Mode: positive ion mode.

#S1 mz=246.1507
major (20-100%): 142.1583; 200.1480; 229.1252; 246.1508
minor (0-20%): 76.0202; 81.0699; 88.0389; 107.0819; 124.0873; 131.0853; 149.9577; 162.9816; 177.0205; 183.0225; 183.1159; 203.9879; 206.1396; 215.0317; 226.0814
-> Tentative composition C12H24NO2S+. This scan alone may not settle the call. Eluted at 365 s.

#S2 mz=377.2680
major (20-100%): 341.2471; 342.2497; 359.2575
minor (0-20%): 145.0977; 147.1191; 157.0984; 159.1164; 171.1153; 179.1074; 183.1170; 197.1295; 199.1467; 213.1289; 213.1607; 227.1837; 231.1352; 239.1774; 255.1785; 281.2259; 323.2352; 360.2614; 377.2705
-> The ion is C23H37O4+. This scan alone may not settle the call. Eluted at 378 s.
Peak assignments: 159.1164 = C12H15+; 171.1153 = C13H15+; 199.1467 = C15H19+ loss of C8H18O4; 281.2259 = C21H29+ loss of C2H8O4; 323.2352 = C23H31O+ loss of 3 H2O; 341.2471 = C23H33O2+ loss of 2 H2O; 359.2575 = C23H35O3+ loss of H2O; 377.2705 = precursor

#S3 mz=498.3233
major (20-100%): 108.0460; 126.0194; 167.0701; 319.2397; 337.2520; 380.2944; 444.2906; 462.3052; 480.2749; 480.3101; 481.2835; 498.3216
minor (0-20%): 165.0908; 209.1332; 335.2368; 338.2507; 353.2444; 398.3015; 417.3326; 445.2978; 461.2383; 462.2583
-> Tentative composition C27H48NO5S+. Likely class: Steroids and steroid derivatives. Eluted at 364 s.
Ranked candidates for C27H47NO5S [M+H]+: 0.15 CC(CCC(=O)NCCS(C)(=O)=O)C1CCC2C3C(O)CC4CC(O)CCC4(C)C3CCC12C; 0.14 CC(CCC(=O)NCCS(C)=O)C1CCC2C3C(O)CC4CC(O)CCC4(C)C3CC(O)C12C; 0.05 CC(CCC(=O)NCCS(C)(=O)=O)C1CCC2C3CCC4CC(O)CCC4(C)C3CC(O)C12C; 0.04 CC(CCC(=O)NCCS(=O)(=O)O)C1CCC2C3CC(C)C4CC(O)CCC4(C)C3CCC12C; 0.62 none of these
Peak assignments: 165.0908 = C10H13O2+; 167.0701 = C9H11O3+; 319.2397 = C24H31+ loss of C3H17NO5S; 337.2520 = C24H33O+ loss of C3H15NO4S; 338.2507 = C20H36NOS+ loss of C7H12O4; 353.2444 = C24H33O2+ loss of C3H15NO3S; 398.3015 = C26H40NO2+ loss of CH8O3S; 417.3326 = C27H45O3+ loss of H3NO2S; 444.2906 = C27H42NO2S+ loss of 3 H2O; 445.2978 = C24H45O5S+ loss of C3H3N; 480.3101 = C27H46NO4S+ loss of H2O; 498.3216 = precursor

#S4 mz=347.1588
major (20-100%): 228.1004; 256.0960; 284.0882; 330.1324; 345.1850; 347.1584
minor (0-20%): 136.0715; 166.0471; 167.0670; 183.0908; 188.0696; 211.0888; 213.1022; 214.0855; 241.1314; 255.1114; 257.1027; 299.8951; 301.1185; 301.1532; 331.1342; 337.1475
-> Tentative composition C18H23N2O5+. Eluted at 363 s.
Peak assignments: 183.0908 = C12H11N2+ loss of C6H12O5; 188.0696 = C11H10NO2+ loss of C7H13NO3; 213.1022 = C13H13N2O+ loss of C5H10O4; 214.0855 = C13H12NO2+ loss of C5H11NO3; 228.1004 = C14H14NO2+ loss of C4H9NO3; 241.1314 = C15H17N2O+ loss of C3H6O4; 255.1114 = C15H15N2O2+ loss of C3H8O3; 256.0960 = C15H14NO3+ loss of C3H9NO2; 257.1027 = C15H15NO3+•; 301.1532 = C17H21N2O3+ loss of CH2O2; 330.1324 = C18H20NO5+ loss of NH3; 347.1584 = precursor

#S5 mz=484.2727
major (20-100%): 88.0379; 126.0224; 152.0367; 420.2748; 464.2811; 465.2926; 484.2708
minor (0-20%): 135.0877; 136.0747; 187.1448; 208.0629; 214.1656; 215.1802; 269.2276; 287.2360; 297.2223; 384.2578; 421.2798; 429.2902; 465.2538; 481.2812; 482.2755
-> Unassigned. Eluted at 367 s.

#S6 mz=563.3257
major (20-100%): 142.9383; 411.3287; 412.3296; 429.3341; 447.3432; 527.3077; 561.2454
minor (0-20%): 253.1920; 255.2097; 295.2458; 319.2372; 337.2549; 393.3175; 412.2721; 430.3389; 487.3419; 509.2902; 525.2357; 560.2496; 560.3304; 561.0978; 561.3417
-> Tentative composition C28H51O9S+. Much of the strong signal is not assigned to this ion. Eluted at 376 s.

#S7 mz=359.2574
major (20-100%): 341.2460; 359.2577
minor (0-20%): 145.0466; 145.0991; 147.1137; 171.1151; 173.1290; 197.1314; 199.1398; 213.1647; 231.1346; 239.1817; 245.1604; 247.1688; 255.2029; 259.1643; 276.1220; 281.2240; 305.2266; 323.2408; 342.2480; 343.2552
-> The ion is C23H35O3+. Likely class: Steroids and steroid derivatives. Eluted at 380 s.
Ranked candidates: 0.30 Norcholic acid, CC(CC(=O)O)C1CCC2C3C(O)CC4CC(O)CCC4(C)C3CC(O)C12C as [M+H-2H2O]+; 0.05 CC(CC(=O)O)C1CCC2C3C=CC4CC(O)CCC4(C)C3CC(O)C12C as [M+H-H2O]+; 0.65 none of these
Peak assignments: 171.1151 = C13H15+ loss of C10H20O3; 197.1314 = C15H17+ loss of C8H18O3; 247.1688 = C16H23O2+ loss of C7H12O; 281.2240 = C21H29+ loss of C2H6O3; 341.2460 = C23H33O2+ loss of H2O; 359.2577 = precursor

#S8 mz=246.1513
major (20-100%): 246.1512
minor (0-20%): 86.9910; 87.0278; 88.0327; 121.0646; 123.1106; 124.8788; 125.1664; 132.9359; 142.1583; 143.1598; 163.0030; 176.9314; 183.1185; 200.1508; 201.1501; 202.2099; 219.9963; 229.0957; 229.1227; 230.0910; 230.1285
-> Tentative composition C12H24NO2S+. This scan alone may not settle the call. Eluted at 363 s.

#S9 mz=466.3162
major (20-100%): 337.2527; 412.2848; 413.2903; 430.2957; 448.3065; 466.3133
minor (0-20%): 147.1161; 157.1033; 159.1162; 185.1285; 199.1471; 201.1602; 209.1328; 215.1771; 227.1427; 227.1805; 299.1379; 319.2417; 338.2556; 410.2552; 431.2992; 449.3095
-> The ion is C26H44NO6+. This scan alone may not settle the call. Eluted at 375 s.

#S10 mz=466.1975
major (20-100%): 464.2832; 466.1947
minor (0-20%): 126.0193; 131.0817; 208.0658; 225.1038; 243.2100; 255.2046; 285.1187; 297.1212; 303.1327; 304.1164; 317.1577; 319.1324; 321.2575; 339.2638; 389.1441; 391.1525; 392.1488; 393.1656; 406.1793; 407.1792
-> Tentative composition C25H28N3O6+. This scan alone may not settle the call. Eluted at 363 s.

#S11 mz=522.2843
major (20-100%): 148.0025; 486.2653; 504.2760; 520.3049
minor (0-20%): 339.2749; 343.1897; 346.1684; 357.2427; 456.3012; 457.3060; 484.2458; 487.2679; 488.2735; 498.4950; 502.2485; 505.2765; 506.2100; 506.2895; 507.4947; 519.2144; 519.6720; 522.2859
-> The ion is C26H45NNaO6S+. Eluted at 364 s.

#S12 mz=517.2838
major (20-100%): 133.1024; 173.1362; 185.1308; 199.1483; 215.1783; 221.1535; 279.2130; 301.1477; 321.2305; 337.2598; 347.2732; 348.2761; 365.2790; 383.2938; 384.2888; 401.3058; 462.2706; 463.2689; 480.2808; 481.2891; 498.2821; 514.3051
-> Tentative composition C26H45O8S+. This scan alone may not settle the call. Eluted at 374 s.

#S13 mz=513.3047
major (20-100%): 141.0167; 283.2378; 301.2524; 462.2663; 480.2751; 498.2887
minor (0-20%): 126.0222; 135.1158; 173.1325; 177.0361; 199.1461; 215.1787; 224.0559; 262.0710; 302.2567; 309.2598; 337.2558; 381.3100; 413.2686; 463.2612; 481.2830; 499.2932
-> Low-mass fragments fit 173.1325 C13H17+, 135.1158 C10H15+. Eluted at 367 s.

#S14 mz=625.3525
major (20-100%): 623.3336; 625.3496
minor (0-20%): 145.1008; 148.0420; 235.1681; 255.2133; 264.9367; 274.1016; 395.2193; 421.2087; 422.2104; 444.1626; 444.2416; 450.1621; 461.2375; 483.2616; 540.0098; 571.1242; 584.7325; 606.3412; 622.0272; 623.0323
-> Low-mass fragments fit 145.1008 C11H13+. Eluted at 373 s.

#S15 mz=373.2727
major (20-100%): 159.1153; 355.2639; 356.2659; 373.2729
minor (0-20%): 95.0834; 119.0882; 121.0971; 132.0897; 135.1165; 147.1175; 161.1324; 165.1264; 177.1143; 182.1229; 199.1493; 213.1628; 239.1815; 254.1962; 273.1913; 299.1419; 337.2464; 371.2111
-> The ion is C24H37O3+. Eluted at 375 s.

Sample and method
Sample origin: Mus musculus
MS platform: Bruker impact HD (Q-TOF)
Preparation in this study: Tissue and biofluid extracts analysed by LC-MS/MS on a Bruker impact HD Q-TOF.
This injection: time: embryonic day 17.5
Project: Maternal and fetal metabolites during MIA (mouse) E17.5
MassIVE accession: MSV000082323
